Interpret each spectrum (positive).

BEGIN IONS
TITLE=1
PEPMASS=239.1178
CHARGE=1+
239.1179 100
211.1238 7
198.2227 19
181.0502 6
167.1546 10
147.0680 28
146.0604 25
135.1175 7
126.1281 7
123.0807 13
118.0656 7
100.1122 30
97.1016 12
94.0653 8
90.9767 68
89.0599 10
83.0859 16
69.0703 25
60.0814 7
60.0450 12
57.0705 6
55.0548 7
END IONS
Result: Ion formula probably C15H15N2O+. This spectrum alone may not be enough to confirm it. It comes off at 6.9 min.

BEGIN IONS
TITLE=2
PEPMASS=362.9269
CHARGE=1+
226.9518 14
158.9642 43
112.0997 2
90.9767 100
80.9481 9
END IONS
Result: Reads as salt cluster ion (C5H5O10Na6+). It comes off at 6.9 min.

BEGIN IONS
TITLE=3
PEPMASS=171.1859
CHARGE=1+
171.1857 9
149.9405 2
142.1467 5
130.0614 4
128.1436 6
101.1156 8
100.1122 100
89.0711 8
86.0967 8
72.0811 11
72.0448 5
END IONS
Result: Ion C10H23N2+, likely [M+H]+ of C10H22N2; structure open. It comes off at 6.9 min.
Annotated peaks: 72.0811 C4H10N+; 86.0967 C5H12N+; 100.1122 C6H14N+; 128.1436 C8H18N+; 171.1857 C10H23N2+ precursor

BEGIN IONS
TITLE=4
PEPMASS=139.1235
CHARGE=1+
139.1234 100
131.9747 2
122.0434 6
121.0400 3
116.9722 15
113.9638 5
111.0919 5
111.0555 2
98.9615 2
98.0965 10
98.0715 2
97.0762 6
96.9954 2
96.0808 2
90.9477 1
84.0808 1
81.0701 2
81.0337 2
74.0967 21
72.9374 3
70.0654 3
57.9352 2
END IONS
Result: Ion formula probably C8H15N2+. This spectrum alone may not be enough to confirm it. It comes off at 6.9 min.
Annotated peaks: 70.0654 C4H8N+; 74.0967 C4H12N+; 81.0701 C6H9+; 84.0808 C5H10N+; 96.0808 C6H10N+; 97.0762 C5H9N2+; 98.0965 C6H12N+; 111.0919 C6H11N2+; 139.1234 C8H15N2+ precursor

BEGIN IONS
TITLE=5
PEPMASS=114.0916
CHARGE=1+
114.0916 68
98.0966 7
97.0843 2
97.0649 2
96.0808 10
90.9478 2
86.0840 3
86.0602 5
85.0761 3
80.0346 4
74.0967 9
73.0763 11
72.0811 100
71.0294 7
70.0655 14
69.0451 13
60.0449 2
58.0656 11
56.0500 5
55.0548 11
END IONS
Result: Ion C6H12NO+, likely [M+H]+ of C6H11NO; structure open. It comes off at 7.0 min.
Annotated peaks: 55.0548 C4H7+; 56.0500 C3H6N+; 58.0656 C3H8N+; 70.0655 C4H8N+; 72.0811 C4H10N+; 86.0602 C4H8NO+; 96.0808 C6H10N+; 114.0916 C6H12NO+ precursor
Candidates for C6H11NO [M+H]+, with the chance of each: 3-iminohexan-2-one, CCCC(=N)C(C)=O: 0.08; 2-Acetylpyrrolidine, CC(=O)C1CCCN1: 0.05; 5-iminohexan-2-one, CC(=N)CCC(C)=O: 0.03; something else: 0.84

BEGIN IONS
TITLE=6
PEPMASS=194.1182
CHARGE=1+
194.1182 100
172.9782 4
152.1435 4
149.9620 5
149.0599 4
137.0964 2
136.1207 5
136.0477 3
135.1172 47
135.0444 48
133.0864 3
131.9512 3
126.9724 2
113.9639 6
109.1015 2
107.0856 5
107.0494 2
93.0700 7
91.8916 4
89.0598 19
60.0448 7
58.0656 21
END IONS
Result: Ion formula probably C11H16NO2+. It comes off at 7.0 min.
Annotated peaks: 58.0656 C3H8N+; 60.0448 C2H6NO+; 93.0700 C7H9+; 107.0494 C7H7O+; 107.0856 C8H11+; 109.1015 C8H13+; 135.0444 C8H7O2+; 135.1172 C10H15+; 137.0964 C9H13O+; 149.0599 C9H9O2+; 194.1182 C11H16NO2+ precursor
Candidates, with the chance of each: (3-carboxyphenyl)methyl-trimethylazanium, C[N+](C)(C)Cc1cccc(C(=O)O)c1 as [M]+: 0.30; (4-carboxyphenyl)methyl-trimethylazanium, C[N+](C)(C)Cc1ccc(C(=O)O)cc1 as [M]+: 0.17; 1,3-Benzodioxolylbutanamine, CCC(N)Cc1ccc2c(c1)OCO2 as [M+H]+: 0.07; something else: 0.46

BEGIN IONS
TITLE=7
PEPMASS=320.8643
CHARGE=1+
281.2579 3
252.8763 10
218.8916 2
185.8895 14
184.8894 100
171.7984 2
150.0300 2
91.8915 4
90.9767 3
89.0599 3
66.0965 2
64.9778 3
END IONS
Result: Reads as inorganic or metal-containing ion. It comes off at 7.0 min.

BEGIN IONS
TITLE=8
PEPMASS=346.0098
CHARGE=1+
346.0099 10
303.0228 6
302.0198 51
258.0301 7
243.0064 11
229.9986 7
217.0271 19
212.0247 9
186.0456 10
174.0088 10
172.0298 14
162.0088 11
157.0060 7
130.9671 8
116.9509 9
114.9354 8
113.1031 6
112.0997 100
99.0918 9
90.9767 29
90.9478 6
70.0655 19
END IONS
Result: Reads as iron adduct ion (FeC10H14N2O8+). It comes off at 7.0 min.

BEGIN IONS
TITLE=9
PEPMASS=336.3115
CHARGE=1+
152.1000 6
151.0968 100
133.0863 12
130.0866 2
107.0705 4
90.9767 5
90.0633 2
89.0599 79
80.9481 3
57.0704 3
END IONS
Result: [M+NH4]+ of C18H38O4; probably Triethylene Glycol Monododecyl Ether, CCCCCCCCCCCCOCCOCCOCCO or a near isomer. Class: Organooxygen compounds. It comes off at 7.0 min.
Annotated peaks: 107.0705 C4H11O3+; 151.0968 C6H15O4+
Candidates for C18H38O4 [M+NH4]+, with the chance of each: Triethylene Glycol Monododecyl Ether, CCCCCCCCCCCCOCCOCCOCCO: 0.78; 2-[2-(2-dodecan-2-yloxyethoxy)ethoxy]ethanol, CCCCCCCCCCC(C)OCCOCCOCCO: 0.05; 2-[2-(2-dodecan-3-yloxyethoxy)ethoxy]ethanol, CCCCCCCCCC(CC)OCCOCCOCCO: 0.04; something else: 0.13

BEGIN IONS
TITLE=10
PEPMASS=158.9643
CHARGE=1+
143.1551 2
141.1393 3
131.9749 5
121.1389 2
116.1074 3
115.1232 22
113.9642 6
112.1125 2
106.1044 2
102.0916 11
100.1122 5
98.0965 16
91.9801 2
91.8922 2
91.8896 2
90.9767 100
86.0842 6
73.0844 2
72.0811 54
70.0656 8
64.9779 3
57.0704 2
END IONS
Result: Reads as inorganic or metal-containing ion. This scan alone may not settle the call. It comes off at 7.0 min.

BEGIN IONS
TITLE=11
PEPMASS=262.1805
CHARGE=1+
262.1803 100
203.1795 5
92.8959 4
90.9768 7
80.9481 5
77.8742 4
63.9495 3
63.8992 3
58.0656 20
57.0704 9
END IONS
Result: Ion C16H24NO2+, likely [M+H]+ of C16H23NO2; structure open. This scan alone may not settle the call. It comes off at 7.0 min.
Annotated peaks: 57.0704 C4H9+; 58.0656 C3H8N+; 203.1795 C15H23+; 262.1803 C16H24NO2+ precursor
Candidates for C16H23NO2 [M+H]+, with the chance of each: Hexylcaine, CC(CNC1CCCCC1)OC(=O)c1ccccc1: 0.11; 3-(cyclohexylamino)propyl benzoate, O=C(OCCCNC1CCCCC1)c1ccccc1: 0.04; Piperocaine, CC1CCCCN1CCCOC(=O)c1ccccc1: 0.03; something else: 0.82

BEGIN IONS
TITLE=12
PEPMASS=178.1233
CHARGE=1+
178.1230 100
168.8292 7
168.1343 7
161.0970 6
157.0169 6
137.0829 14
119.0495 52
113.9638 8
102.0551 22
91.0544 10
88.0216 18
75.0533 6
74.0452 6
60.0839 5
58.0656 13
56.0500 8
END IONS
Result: Ion formula C11H16NO+; adduct and structure open. This scan alone may not settle the call. It comes off at 7.0 min.
Annotated peaks: 56.0500 C3H6N+; 58.0656 C3H8N+; 91.0544 C7H7+; 119.0495 C8H7O+; 137.0829 C8H11NO+•; 161.0970 C11H13O+; 178.1230 C11H16NO+ precursor
Candidates for C11H16NO [M]+, with the chance of each: (2-formylphenyl)methyl-trimethylazanium, C[N+](C)(C)Cc1ccccc1C=O: 0.26; trimethyl(phenacyl)azanium, C[N+](C)(C)CC(=O)c1ccccc1: 0.15; trimethyl-(4-methylbenzoyl)azanium, Cc1ccc(C(=O)[N+](C)(C)C)cc1: 0.06; [(E)-2-(4-hydroxyphenyl)ethenyl]-trimethylazanium, C[N+](C)(C)C=Cc1ccc(O)cc1: 0.04; (3-formylphenyl)methyl-trimethylazanium, C[N+](C)(C)Cc1cccc(C=O)c1: 0.04; something else: 0.45

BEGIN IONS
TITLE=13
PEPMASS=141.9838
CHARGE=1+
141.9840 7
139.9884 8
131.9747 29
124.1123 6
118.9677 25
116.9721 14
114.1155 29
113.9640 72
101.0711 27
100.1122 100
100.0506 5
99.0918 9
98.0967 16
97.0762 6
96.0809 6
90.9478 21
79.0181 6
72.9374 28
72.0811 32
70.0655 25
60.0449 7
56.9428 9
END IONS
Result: Fragments with one fitting formula: 79.0181 C5H3O+. It comes off at 7.0 min.

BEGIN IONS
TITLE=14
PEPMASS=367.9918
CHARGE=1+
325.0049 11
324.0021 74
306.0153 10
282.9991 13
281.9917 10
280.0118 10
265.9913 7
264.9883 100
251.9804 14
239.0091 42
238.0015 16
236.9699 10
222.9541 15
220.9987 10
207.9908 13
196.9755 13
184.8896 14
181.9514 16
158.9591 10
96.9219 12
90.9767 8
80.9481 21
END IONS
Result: Reads as metal adduct ion. It comes off at 7.0 min.

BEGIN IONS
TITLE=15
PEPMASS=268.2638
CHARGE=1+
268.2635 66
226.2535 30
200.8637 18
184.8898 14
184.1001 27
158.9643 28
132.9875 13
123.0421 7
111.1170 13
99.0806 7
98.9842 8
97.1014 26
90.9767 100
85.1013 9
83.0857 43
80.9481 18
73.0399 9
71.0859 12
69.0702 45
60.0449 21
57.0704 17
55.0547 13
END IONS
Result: Ion formula probably C17H34NO+. It comes off at 7.1 min.
Annotated peaks: 55.0547 C4H7+; 57.0704 C4H9+; 60.0449 C2H6NO+; 69.0702 C5H9+; 71.0859 C5H11+; 83.0857 C6H11+; 85.1013 C6H13+; 97.1014 C7H13+; 99.0806 C6H11O+; 111.1170 C8H15+; 226.2535 C15H32N+; 268.2635 C17H34NO+ precursor
Candidates for C17H33NO [M+H]+, with the chance of each: N-[(E)-pentadec-2-enyl]acetamide, CCCCCCCCCCCCC=CCNC(C)=O: 0.33; something else: 0.67

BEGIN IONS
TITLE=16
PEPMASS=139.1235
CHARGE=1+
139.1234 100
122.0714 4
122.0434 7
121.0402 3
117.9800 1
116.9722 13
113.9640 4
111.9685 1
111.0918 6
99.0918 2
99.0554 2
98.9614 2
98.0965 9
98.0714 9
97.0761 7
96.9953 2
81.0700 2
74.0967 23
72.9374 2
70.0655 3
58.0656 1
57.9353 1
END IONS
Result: Ion formula probably C8H15N2+. This spectrum alone may not be enough to confirm it. It comes off at 7.1 min.
Annotated peaks: 58.0656 C3H8N+; 70.0655 C4H8N+; 74.0967 C4H12N+; 81.0700 C6H9+; 97.0761 C5H9N2+; 98.0965 C6H12N+; 99.0918 C5H11N2+; 111.0918 C6H11N2+; 139.1234 C8H15N2+ precursor

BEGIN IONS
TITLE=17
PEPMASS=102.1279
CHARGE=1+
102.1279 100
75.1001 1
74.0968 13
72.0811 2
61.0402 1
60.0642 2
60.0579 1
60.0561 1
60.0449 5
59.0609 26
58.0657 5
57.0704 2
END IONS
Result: Ion formula C6H16N+; adduct and structure open. It comes off at 7.1 min.

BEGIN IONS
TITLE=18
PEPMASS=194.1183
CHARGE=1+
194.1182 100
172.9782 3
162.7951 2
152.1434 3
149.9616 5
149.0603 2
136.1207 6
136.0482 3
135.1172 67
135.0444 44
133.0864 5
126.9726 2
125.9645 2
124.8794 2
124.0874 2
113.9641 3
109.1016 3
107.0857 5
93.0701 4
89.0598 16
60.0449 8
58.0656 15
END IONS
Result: Ion formula probably C11H16NO2+. It comes off at 7.1 min.
Annotated peaks: 58.0656 C3H8N+; 60.0449 C2H6NO+; 93.0701 C7H9+; 107.0857 C8H11+; 135.0444 C8H7O2+; 135.1172 C10H15+; 194.1182 C11H16NO2+ precursor
Candidates, with the chance of each: (3-carboxyphenyl)methyl-trimethylazanium, C[N+](C)(C)Cc1cccc(C(=O)O)c1 as [M]+: 0.30; (4-carboxyphenyl)methyl-trimethylazanium, C[N+](C)(C)Cc1ccc(C(=O)O)cc1 as [M]+: 0.17; 1,3-Benzodioxolylbutanamine, CCC(N)Cc1ccc2c(c1)OCO2 as [M+H]+: 0.07; something else: 0.46

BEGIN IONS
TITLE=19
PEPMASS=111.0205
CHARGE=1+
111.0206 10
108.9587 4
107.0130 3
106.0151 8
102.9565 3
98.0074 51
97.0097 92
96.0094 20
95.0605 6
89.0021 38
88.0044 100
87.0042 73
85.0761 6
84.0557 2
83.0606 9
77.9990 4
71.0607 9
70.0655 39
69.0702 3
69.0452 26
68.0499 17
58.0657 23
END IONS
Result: Unassigned. It comes off at 7.1 min.

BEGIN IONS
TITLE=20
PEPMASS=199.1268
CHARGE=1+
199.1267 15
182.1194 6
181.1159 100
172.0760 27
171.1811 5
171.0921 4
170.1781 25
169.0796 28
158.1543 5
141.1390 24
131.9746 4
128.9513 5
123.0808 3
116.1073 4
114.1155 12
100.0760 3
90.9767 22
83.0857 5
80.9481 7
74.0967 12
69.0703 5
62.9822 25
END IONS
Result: Precursor loses H2O to 181.1159. Fragments with one fitting formula: 141.1390 C8H17N2+, 83.0857 C6H11+, 74.0967 C4H12N+. It comes off at 7.1 min.

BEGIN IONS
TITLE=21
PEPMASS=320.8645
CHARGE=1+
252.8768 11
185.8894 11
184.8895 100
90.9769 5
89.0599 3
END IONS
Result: Reads as inorganic or metal-containing ion. It comes off at 7.2 min.

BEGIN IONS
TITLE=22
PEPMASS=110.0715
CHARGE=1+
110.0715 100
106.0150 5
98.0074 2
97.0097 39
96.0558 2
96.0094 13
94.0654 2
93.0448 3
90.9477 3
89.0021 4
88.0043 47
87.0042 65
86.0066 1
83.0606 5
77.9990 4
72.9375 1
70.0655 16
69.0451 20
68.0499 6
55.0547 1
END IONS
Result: Ion formula C5H8N3+; adduct and structure open. This scan alone may not settle the call. Much of the strong signal is not assigned to this ion. It comes off at 7.2 min.

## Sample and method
Source: Rattus norvegicus
Mass spectrometer: Q Exactive
Time: baseline
Sex: male
Dataset: Nicotine Feeding Response Metabolomics
Keywords: nicotine, untargetted metabolomics
